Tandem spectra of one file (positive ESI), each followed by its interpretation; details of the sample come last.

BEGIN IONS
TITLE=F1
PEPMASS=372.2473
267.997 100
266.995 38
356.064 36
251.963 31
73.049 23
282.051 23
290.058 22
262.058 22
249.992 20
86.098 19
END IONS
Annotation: Tentative composition C18H34N3O5+. Another ion of the same compound would help confirm this. Much of the strong signal is not assigned to this ion. tR 982 s.

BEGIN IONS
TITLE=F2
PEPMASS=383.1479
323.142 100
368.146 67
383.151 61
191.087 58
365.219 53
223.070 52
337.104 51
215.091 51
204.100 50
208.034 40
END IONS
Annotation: Ion formula C22H23O6+; adduct and structure open. Another ion of the same compound would help confirm this. tR 982 s.

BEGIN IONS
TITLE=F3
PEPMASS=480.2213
291.123 100 C16H19O5+ (C8H15NO4 lost)
249.112 14 C14H17O4+
231.101 12 C14H15O3+
187.077 5 C12H11O2+
END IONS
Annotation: Likely formula C24H30O9 ([M+NH4]+, ion C24H34NO9+). Estimated probability 0.78. tR 984 s.
Ranked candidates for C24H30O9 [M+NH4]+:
COc1cc(C2c3c(cc(OC)c(O)c3OC)CC(COC(C)=O)C2CO)cc(OC)c1O (in silico): 12%
COc1cc(C2c3c(cc(OC)c(O)c3OC)CC(CO)C2COC(C)=O)cc(OC)c1O (in silico): 4%
other: 84%

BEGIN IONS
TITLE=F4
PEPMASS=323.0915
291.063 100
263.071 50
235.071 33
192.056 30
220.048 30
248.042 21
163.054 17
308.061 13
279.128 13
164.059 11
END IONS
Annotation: Ion formula C19H15O5+; adduct and structure open. Another ion of the same compound would help confirm this. tR 984 s.

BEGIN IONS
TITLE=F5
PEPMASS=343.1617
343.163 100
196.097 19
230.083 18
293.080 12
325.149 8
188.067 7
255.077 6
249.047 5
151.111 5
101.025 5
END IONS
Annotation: Ion formula C17H24N2NaO4+; adduct and structure open. Another ion of the same compound would help confirm this. tR 983 s.

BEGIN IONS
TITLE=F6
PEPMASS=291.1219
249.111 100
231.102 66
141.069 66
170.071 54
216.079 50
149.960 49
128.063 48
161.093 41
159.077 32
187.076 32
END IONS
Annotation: Likely formula C16H18O5 ([M+H]+, ion C16H19O5+). tR 983 s.

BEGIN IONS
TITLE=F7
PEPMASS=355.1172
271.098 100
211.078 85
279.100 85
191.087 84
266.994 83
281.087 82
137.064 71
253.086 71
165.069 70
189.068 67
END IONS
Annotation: Ion formula C20H19O6+; adduct and structure open. tR 983 s.

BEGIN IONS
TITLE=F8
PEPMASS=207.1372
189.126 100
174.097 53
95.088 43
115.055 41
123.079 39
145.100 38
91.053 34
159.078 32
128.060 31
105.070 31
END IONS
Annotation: Ion formula C13H19O2+; adduct and structure open. Much of the strong signal is not assigned to this ion. tR 983 s.

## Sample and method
Source given for the study: vinegar
Acquired on: Agilent 5977B,  TripleTOF5600
Sample metadata: material: commercial vinegar
Dataset: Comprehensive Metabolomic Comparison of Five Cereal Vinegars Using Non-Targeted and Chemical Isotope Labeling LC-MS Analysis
Tags: GC-MS, LC-MS
